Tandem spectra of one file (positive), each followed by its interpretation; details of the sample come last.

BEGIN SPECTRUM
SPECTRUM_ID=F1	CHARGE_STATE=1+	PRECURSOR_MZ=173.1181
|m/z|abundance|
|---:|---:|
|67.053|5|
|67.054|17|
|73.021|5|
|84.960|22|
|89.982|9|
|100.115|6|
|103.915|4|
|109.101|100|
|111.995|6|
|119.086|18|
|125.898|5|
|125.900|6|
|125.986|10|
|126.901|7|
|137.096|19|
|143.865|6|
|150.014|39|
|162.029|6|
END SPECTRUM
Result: Ion C9H17O3+, likely [M+H]+ of C9H16O3; structure open. Estimated probability 0.88. Retention time: 15.4 min.
Annotated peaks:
m/z 67.054 C5H7+
m/z 109.101 C8H13+ (loss of CH2O2 + H2O)
m/z 119.086 C9H11+ (loss of 3 H2O)
m/z 137.096 C9H13O+ (loss of 2 H2O)

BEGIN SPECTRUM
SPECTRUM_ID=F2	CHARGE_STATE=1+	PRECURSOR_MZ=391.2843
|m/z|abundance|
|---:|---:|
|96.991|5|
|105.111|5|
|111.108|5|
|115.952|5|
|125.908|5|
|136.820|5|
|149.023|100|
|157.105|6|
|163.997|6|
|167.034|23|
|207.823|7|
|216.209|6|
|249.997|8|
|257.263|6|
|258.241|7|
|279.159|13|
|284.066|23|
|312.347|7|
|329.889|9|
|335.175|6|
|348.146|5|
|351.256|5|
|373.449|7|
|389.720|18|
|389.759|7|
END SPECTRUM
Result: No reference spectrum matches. Formula candidates: C24H39O4+ 0.12. Retention time: 43.7 min.

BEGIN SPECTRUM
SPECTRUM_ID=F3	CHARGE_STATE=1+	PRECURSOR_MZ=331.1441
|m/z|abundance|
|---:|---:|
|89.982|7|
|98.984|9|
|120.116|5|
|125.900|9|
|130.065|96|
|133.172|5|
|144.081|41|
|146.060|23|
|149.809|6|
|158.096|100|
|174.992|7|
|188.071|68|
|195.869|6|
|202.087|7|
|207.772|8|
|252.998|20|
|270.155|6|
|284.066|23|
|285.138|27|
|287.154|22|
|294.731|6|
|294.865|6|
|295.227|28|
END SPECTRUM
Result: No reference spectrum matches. Formula candidates: C13H23N4O4S+ 0.46; C21H19N2O2+ 0.13. Mass differences fit CO2 to 287.154, CH2O2 to 285.138. Low-mass fragments fit 158.096 C11H12N+, 144.081 C10H10N+, 130.065 C9H8N+. Commonly read as 130.065 (indole methylene), though other structures fit. Retention time: 18.8 min.

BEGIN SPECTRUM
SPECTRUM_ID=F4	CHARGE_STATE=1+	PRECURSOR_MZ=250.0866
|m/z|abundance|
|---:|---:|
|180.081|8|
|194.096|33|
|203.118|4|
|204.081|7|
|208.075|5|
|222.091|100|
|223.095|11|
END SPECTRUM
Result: Ion C16H12NO2+, likely [M+H]+ of C16H11NO2; structure open. Estimated probability 0.74. Retention time: 12.1 min.
Annotated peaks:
m/z 180.081 C13H10N+ (loss of C3H2O2)
m/z 194.096 C14H12N+ (loss of C2O2)
m/z 204.081 C15H10N+ (loss of CH2O2)
m/z 208.075 C14H10NO+ (loss of C2H2O)
m/z 222.091 C15H12NO+ (loss of CO)

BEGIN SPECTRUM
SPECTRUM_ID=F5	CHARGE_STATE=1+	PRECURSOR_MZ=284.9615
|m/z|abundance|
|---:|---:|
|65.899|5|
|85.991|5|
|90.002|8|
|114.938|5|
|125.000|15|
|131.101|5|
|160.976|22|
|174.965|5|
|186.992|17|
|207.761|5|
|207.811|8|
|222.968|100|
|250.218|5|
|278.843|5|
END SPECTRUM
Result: [M+H]+ of C6H12Cl3O4P; best candidate, uncertain: Tris(2-chloroethyl) phosphate, O=P(OCCCl)(OCCCl)OCCCl. Estimated probability 0.66. Retention time: 43.0 min.
Possible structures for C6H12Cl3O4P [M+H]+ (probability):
Tris(2-chloroethyl) phosphate, O=P(OCCCl)(OCCCl)OCCCl: 66%
something else: 34%
Annotated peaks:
m/z 222.968 C4H10Cl2O4P+ (loss of C2H3Cl)

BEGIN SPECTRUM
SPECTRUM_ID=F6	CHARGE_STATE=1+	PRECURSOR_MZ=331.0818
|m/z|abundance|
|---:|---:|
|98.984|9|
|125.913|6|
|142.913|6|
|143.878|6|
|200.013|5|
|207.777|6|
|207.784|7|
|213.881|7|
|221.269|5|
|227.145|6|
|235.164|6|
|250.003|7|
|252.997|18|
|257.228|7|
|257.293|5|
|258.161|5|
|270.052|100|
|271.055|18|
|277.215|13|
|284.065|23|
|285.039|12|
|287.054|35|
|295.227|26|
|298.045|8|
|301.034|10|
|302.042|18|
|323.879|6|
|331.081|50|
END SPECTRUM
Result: Best ion formula, uncertain: C17H15O7+. Estimated probability 0.73. Retention time: 12.6 min.
Annotated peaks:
m/z 270.052 C15H10O5+•
m/z 285.039 C15H9O6+ (loss of C2H6O)
m/z 301.034 C15H9O7+ (loss of C2H6)
m/z 302.042 C15H10O7+•
m/z 331.081 C17H15O7+ precursor

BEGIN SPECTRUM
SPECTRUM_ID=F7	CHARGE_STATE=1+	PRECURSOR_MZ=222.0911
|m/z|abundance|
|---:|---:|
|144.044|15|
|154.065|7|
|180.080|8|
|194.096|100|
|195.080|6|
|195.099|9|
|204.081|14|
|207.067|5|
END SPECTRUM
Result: Ion C15H12NO+, likely [M+H]+ of C15H11NO; structure open. Estimated probability 0.72. Retention time: 12.1 min.
Annotated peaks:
m/z 144.044 C9H6NO+ (loss of C6H6)
m/z 154.065 C11H8N+ (loss of C4H4O)
m/z 180.080 C13H10N+ (loss of C2H2O)
m/z 194.096 C14H12N+ (loss of CO)
m/z 195.080 C14H11O+ (loss of HCN)
m/z 204.081 C15H10N+ (loss of H2O)

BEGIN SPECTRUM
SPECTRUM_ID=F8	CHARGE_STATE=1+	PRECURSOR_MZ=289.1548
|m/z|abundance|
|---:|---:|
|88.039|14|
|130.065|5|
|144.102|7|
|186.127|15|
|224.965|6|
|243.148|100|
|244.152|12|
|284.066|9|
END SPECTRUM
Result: Ion C16H21N2O3+, likely [M+H]+ of C16H20N2O3; structure open. Retention time: 8.7 min.

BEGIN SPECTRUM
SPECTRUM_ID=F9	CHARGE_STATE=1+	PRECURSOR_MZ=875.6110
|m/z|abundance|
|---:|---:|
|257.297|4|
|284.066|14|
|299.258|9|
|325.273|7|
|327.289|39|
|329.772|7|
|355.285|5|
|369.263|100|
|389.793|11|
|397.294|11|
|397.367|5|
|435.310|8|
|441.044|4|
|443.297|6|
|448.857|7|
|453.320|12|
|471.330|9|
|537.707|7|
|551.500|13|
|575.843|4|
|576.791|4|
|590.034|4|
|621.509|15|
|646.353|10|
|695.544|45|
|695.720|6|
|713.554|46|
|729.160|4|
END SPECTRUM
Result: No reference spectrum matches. No formula scored well. Mass differences fit C6H10O5 to 713.554, C6H12O6 to 695.544. Retention time: 28.2 min.

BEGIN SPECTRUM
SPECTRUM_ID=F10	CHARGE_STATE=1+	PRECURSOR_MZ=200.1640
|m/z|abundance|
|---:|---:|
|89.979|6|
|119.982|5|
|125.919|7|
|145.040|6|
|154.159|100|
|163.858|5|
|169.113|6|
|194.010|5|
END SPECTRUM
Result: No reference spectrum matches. No formula scored well. Mass differences fit CH2O2 to 154.159. Low-mass fragments fit 154.159 C10H20N+. Retention time: 17.3 min.

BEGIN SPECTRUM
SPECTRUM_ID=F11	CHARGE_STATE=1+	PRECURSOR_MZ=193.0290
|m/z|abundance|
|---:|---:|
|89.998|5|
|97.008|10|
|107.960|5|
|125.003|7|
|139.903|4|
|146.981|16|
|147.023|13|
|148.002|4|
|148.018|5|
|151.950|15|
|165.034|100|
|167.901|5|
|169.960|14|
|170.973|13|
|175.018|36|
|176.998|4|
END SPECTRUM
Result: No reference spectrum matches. No formula scored well. Mass differences fit H2O to 175.018, CO to 165.034, CH2O2 to 147.023. Retention time: 38.8 min.

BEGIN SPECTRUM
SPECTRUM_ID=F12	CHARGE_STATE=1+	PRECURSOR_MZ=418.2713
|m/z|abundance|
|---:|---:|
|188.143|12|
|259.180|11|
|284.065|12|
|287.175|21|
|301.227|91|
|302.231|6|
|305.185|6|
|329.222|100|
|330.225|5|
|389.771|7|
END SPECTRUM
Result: Best ion formula, uncertain: C23H36N3O4+. Estimated probability 0.60. Retention time: 16.9 min.
Annotated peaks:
m/z 188.143 C13H18N+
m/z 259.180 C16H23N2O+
m/z 287.175 C17H23N2O2+
m/z 301.227 C19H29N2O+

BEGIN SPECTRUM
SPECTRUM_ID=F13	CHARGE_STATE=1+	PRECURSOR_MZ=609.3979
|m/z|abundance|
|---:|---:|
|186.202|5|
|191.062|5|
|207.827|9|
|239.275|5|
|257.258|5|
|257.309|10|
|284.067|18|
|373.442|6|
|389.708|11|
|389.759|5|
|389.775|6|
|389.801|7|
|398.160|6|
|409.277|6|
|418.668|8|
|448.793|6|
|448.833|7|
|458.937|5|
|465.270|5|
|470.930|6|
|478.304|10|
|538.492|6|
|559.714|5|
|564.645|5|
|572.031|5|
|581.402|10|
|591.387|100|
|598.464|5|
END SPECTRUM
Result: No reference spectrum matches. No formula scored well. Mass differences fit H2O to 591.387, CO to 581.402. Retention time: 32.5 min.

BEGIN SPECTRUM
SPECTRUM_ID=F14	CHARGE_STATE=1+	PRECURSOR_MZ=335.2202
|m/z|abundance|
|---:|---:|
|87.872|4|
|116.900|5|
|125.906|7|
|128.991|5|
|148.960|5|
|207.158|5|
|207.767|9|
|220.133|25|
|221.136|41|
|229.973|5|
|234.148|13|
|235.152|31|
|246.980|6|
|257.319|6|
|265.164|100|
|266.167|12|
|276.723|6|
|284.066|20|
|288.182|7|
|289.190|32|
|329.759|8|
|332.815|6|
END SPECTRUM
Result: Ion formula C18H32NaO4+; adduct and structure open. This ion alone may not settle the call. Much of the strong signal is not assigned to this ion. Retention time: 17.6 min.

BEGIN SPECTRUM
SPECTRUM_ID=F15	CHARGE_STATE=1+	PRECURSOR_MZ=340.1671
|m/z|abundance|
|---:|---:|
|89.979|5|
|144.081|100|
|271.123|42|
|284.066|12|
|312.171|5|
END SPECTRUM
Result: Ion C19H22N3O3+, likely [M+H]+ of C19H21N3O3; structure open. Estimated probability 0.72. Retention time: 16.8 min.
Annotated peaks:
m/z 144.081 C10H10N+
m/z 312.171 C18H22N3O2+ (loss of CO)

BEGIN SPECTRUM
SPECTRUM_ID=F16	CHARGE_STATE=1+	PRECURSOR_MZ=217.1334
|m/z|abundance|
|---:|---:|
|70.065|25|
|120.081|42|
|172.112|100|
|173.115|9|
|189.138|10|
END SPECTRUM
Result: Best ion formula, uncertain: C13H17N2O+. Possibly formed in the source. Estimated probability 0.72. Retention time: 7.5 min.
Annotated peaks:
m/z 70.065 C4H8N+
m/z 120.081 C8H10N+ (loss of C5H7NO)
m/z 172.112 C12H14N+ (loss of CH3NO)
m/z 189.138 C12H17N2+ (loss of CO)

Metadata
Source: Clavibacter michiganensis
This injection: strain: KRD186
Dataset: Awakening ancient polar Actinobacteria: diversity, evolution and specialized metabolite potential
